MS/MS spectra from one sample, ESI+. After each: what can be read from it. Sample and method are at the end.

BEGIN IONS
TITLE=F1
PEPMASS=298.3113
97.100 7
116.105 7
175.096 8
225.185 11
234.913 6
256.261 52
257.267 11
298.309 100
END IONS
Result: Ion formula C19H40NO+; adduct and structure open. This scan alone may not settle the call. It comes off at 7.9 min.

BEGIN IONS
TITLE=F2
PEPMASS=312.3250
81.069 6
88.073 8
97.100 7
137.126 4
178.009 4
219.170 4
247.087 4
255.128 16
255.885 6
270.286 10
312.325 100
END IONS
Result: Ion formula C20H42NO+; adduct and structure open. This scan alone may not settle the call. It comes off at 8.0 min.

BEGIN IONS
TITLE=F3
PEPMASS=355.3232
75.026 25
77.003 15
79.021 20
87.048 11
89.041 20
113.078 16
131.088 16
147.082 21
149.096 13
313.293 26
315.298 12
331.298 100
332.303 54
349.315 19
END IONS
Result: Tentative composition C22H43O3+. This scan alone may not settle the call. Much of the strong signal is not assigned to this ion. It comes off at 8.1 min.

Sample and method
MS platform: maXis
Study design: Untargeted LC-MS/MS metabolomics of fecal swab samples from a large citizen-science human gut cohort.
Run type: blank
Data set: AmericanGut3K dataset
Tags: Fecal
Repository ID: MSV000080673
